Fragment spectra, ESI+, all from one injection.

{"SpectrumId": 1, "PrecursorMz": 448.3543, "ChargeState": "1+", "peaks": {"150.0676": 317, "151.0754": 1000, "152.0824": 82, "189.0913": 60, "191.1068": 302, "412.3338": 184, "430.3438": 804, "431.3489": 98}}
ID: Precursor loses H2O to 430.3438, 2 H2O to 412.3338. Ranked ion formulas (unconfirmed): C24H51NO4P+ (89% of fragment height); C26H46N3O3+ (98% of fragment height). If right, neutral C24H50NO4P, [M+H]+. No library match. RT 7.5 min.

{"SpectrumId": 2, "PrecursorMz": 395.3677, "ChargeState": "1+", "peaks": {"57.0704": [224, "C4H9+"], "67.0546": [121, "C5H7+"], "69.0702": [289, "C5H9+"], "71.0857": [543, "C5H11+"], "81.0701": [634, "C6H9+"], "83.0856": [221, "C6H11+"], "85.1012": [144, "C6H13+"], "91.0545": [103, "C7H7+"], "95.0855": [469, "C7H11+"], "97.1014": [237, "C7H13+"], "99.0805": 219, "105.0700": [137, "C8H9+"], "107.0856": [268, "C8H11+"], "109.1011": [369, "C8H13+"], "111.1167": [113, "C8H15+"], "119.0850": [81, "C9H11+"], "121.1011": [93, "C9H13+"], "123.1169": [110, "C9H15+"], "131.0856": [231, "C10H11+"], "133.1012": [442, "C10H13+"], "135.1166": [94, "C10H15+"], "145.1012": [647, "C11H13+"], "147.1169": [450, "C11H15+"], "157.1017": [87, "C12H13+"], "159.1169": [478, "C12H15+"], "161.1322": [84, "C12H17+"], "173.1325": [88, "C13H17+"], "395.3675": [1000, "precursor"]}}
ID: C29H47+; most likely C29H50O2 as [M+H-2H2O]+. No structure assigned. Class: Steroids and steroid derivatives. (p = 0.85). RT 7.6 min.

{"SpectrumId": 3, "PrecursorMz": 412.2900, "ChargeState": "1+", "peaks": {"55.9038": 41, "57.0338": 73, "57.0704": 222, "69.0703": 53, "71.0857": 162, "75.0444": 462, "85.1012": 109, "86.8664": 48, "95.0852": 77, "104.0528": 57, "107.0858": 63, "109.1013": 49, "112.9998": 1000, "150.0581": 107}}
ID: Fragments with one fitting formula: 107.0858 C8H11+, 95.0852 C7H11+, 85.1012 C6H13+, 75.0444 C3H7O2+, 71.0857 C5H11+, 69.0703 C5H9+, 57.0704 C4H9+, 57.0338 C3H5O+. Formula: undetermined. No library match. RT 7.6 min.

{"SpectrumId": 4, "PrecursorMz": 413.3417, "ChargeState": "1+", "peaks": {"57.0703": [61, "C4H9+"], "69.0700": [56, "C5H9+"], "81.0700": [154, "C6H9+"], "83.0857": [120, "C6H11+"], "95.0858": [181, "C7H11+"], "97.1011": [57, "C7H13+"], "109.1012": [102, "C8H13+"], "113.0001": 146, "121.1011": [49, "C9H13+"], "133.0315": 63, "135.0803": [308, "C9H11O+"], "137.1325": [47, "C10H17+"], "150.0578": 109, "151.0752": [1000, "C9H11O2+"], "161.0962": [488, "C11H13O+"], "165.0907": [257, "C10H13O2+"], "175.1117": [881, "C12H15O+"], "177.0911": [231, "C11H13O2+"], "189.0912": [56, "C12H13O2+"], "189.1275": [829, "C13H17O+"], "191.1064": [413, "C12H15O2+"], "203.1430": [110, "C14H19O+"], "205.1230": [196, "C13H17O2+"], "413.3418": [317, "precursor"]}}
ID: [M+H]+ of C28H44O2; a weak lead is CC(C)=CCCC(C)CCCC(C)=CCCC1(C)CCc2cc(O)c(C)c(C)c2O1 or something close to it. Class: Prenol lipids. (p = 0.51). RT 7.5 min.
Structure candidates for C28H44O2 [M+H]+, most likely first: CC(C)=CCCC(C)CCCC(C)=CCCC1(C)CCc2cc(O)c(C)c(C)c2O1, p=0.36; CC(=CCCC1(C)CCc2c(C)c(O)cc(C)c2O1)CCC=C(C)CCCC(C)C, p=0.21; C=CC(C(C)CCC=C(C)CCCC(C)C)C1(C)CCc2c(C)c(O)cc(C)c2O1, p=0.05; other, p=0.38

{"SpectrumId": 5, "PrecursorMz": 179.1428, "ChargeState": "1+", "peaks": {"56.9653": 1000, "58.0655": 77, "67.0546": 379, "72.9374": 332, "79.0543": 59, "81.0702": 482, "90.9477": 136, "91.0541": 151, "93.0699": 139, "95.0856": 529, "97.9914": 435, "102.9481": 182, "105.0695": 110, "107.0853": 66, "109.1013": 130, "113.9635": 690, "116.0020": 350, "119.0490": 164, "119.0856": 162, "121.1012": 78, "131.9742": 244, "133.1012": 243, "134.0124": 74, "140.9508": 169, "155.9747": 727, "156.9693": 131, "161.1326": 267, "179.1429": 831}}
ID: Composition C12H19O+; not identified further. A better scan would help confirm this. Much of the strong signal is not assigned to this ion. RT 7.6 min.

{"SpectrumId": 6, "PrecursorMz": 467.3268, "ChargeState": "1+", "peaks": {"130.0648": [73, "C9H8N+"], "146.0600": [134, "C9H8NO+"], "159.0918": [333, "C10H11N2+"], "188.0705": [1000, "C11H10NO2+"], "189.0737": 47, "205.0971": [310, "C11H13N2O2+"], "421.3206": [61, "C28H41N2O+ (CH2O2 lost)"]}}
ID: Tentatively the lipid FA 18:2 amide of tryptophan (C29H42N2O3, [M+H]+). (p = 0.70). RT 7.7 min.

{"SpectrumId": 7, "PrecursorMz": 443.3146, "ChargeState": "1+", "peaks": {"81.0700": [99, "C6H9+"], "93.0699": [44, "C7H9+"], "95.0855": [209, "C7H11+"], "107.0857": [60, "C8H11+"], "109.1012": [109, "C8H13+"], "121.1013": [87, "C9H13+"], "123.1167": [57, "C9H15+"], "135.1167": [45, "C10H15+"], "150.0674": 81, "151.0754": [1000, "C9H11O2+"], "152.0790": 58, "177.0911": [76, "C11H13O2+"], "189.0912": [99, "C12H13O2+"], "191.1065": [283, "C12H15O2+"], "205.1226": [64, "C13H17O2+"], "237.1855": [63, "C15H25O2+"], "443.3097": 61}}
ID: [M+H]+ of C28H42O4; a weak lead is COc1cc(C)c2c(c1)CCC(C)(CCC=C(C)CCC=C(C)CCCC(C)C(=O)O)O2 or something close to it. Class: Prenol lipids. (p = 0.52). RT 7.6 min.
Structure candidates for C28H42O4 [M+H]+, most likely first: CC(=CCCC1(C)CCc2c(C)c(O)cc(C)c2O1)CCC=C(C)CCCC(C)C(=O)O, p=0.14; CC(=CCCC1(C)CCc2cc(O)c(C)c(C)c2O1)CCC=C(C)CCCC(C)C(=O)O (in silico), p=0.10; COC(=O)C(C)CCCC(C)=CCCC(C)=CCCC1(C)CCc2cc(O)cc(C)c2O1, p=0.08; COc1cc(C)c2c(c1)CCC(C)(CCC=C(C)CCC=C(C)CCCC(C)C(=O)O)O2, p=0.07; other, p=0.61

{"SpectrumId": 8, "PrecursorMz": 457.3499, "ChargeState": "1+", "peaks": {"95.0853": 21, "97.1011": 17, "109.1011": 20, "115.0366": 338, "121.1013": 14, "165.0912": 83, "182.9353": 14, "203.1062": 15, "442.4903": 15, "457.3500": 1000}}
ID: Best ion formula, uncertain: C26H49O6+. A better scan would help confirm this. RT 7.6 min.

{"SpectrumId": 9, "PrecursorMz": 203.1275, "ChargeState": "1+", "peaks": {"55.0548": [260, "C4H7+"], "67.0545": [72, "C5H7+"], "69.0338": [70, "C4H5O+"], "69.0702": [68, "C5H9+"], "81.0701": [84, "C6H9+"], "83.0857": [204, "C6H11+"], "93.0700": [69, "C7H9+"], "97.1012": [1000, "C7H13+"], "105.0697": [146, "C8H9+ (C2H10O4 lost)"], "107.0856": [387, "C8H11+ (C2H8O4 lost)"], "111.9685": 237, "119.0859": [149, "C9H11+ (CH8O4 lost)"], "121.1016": [48, "C9H13+ (CH6O4 lost)"], "125.0960": [940, "C8H13O+ (C2H6O3 lost)"], "129.9789": 63, "133.1012": 80, "135.0806": [172, "C9H11O+ (CH8O3 lost)"], "147.1165": 69, "153.0912": [79, "C9H13O2+ (CH6O2 lost)"], "157.1223": [48, "C9H17O2+ (CH2O2 lost)"], "161.1328": 65, "203.1278": [199, "precursor"]}}
ID: Tentatively COC(=O)CCCCCCCC(=O)O (C10H18O4, [M+H]+). (p = 0.64). RT 7.6 min.
Structure candidates for C10H18O4 [M+H]+, most likely first: COC(=O)CCCCCCCC(=O)O, p=0.64; Sebacic acid, O=C(O)CCCCCCCCC(=O)O, p=0.09; other, p=0.27

{"SpectrumId": 10, "PrecursorMz": 440.2898, "ChargeState": "1+", "peaks": {"67.0546": [77, "C5H7+"], "69.0701": [88, "C5H9+"], "81.0702": [270, "C6H9+"], "95.0855": [351, "C7H11+"], "107.0856": [132, "C8H11+"], "109.1011": [273, "C8H13+"], "117.9494": 58, "119.0854": [125, "C9H11+"], "121.1008": [83, "C9H13+"], "123.1167": [79, "C9H15+"], "133.1015": [105, "C10H13+"], "135.1168": [130, "C10H15+"], "147.1164": [111, "C11H15+"], "149.0952": [55, "C10H13O+"], "149.1326": [124, "C11H17+"], "161.1326": [83, "C12H17+"], "173.1338": 74, "177.1629": [100, "C13H21+"], "189.1636": [122, "C14H21+"], "191.1790": [108, "C14H23+"], "203.1795": [343, "C15H23+"], "217.1936": 81, "275.7039": 65, "277.2140": [131, "C16H27N3O+•"], "328.3522": 61, "440.2882": [1000, "precursor"]}}
ID: Best ion formula, uncertain: C26H38N3O3+. A better scan would help confirm this. (p = 0.81). RT 7.7 min.

{"SpectrumId": 11, "PrecursorMz": 580.3610, "ChargeState": "1+", "peaks": {"55.0547": [74, "C4H7+"], "57.0702": [58, "C4H9+"], "60.0448": [208, "C2H6NO+"], "67.0546": [162, "C5H7+"], "69.0702": [262, "C5H9+"], "71.0857": [48, "C5H11+"], "81.0701": [249, "C6H9+"], "83.0857": [209, "C6H11+"], "88.0393": [1000, "C3H6NO2+"], "95.0855": [234, "C7H11+"], "97.1013": [94, "C7H13+"], "98.9841": [254, "H4O4P+"], "104.1068": [50, "C5H14NO+"], "106.0499": [664, "C3H8NO3+"], "109.1015": [161, "C8H13+"], "111.1172": [43, "C8H15+"], "135.1164": [63, "C10H15+"], "140.0684": 187, "155.0103": [556, "C3H8O5P+"], "173.0206": [59, "C3H10O6P+"], "184.0730": [75, "C5H15NO4P+"], "255.2500": 47, "321.3147": [261, "C22H41O+"], "395.3517": [938, "C25H47O3+"], "396.3545": 75, "408.3457": [166, "C25H46NO3+"]}}
ID: Tentatively the lipid LPS 22:1 (C28H54NO9P, [M+H]+). (p = 0.57). RT 7.6 min.

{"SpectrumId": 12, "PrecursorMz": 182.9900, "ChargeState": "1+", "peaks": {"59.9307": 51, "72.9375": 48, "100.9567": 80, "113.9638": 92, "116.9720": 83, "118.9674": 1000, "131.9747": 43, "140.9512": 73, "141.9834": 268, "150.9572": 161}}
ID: Likely inorganic or metal-containing ion. (p = 0.80). RT 7.6 min.

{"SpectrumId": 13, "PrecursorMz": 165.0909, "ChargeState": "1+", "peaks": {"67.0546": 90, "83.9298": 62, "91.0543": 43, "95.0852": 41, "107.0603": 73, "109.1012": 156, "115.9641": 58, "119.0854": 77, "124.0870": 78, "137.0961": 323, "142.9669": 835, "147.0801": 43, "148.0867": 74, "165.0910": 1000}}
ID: Composition C10H13O2+; not identified further. RT 7.6 min.

{"SpectrumId": 14, "PrecursorMz": 483.3657, "ChargeState": "1+", "peaks": {"115.0366": [476, "C3H8NaO3+"], "202.1075": 43, "483.3658": [1000, "precursor"]}}
ID: Best ion formula, uncertain: C26H52NaO6+. A better scan would help confirm this. (p = 0.76). RT 7.7 min.
Structure candidates for C26H52O6 [M+Na]+, most likely first: 2-(hydroxymethyl)-6-icosoxyoxane-3,4,5-triol, CCCCCCCCCCCCCCCCCCCCOC1OC(CO)C(O)C(O)C1O, p=0.09; 2-[2-[2-(2-hydroxyethoxy)ethoxy]ethoxy]ethyl octadecanoate, CCCCCCCCCCCCCCCCCC(=O)OCCOCCOCCOCCO, p=0.04; other, p=0.87

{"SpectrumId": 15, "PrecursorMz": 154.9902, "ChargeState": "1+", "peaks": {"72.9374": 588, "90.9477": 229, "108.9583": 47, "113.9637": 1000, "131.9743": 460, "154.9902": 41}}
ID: Likely inorganic or metal-containing ion. (p = 0.80). RT 7.6 min.

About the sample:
Sample origin: Homo sapiens
MS platform: Q Exactive
Preparation in this study: Fecal samples resuspended in 5 or 50 percent ACN or MeOH; Q Exactive LC-MS/MS.
Material: feces
Extract: 50% acetonitrile
Data set: Fecal characterization test dataset
Tags: feces
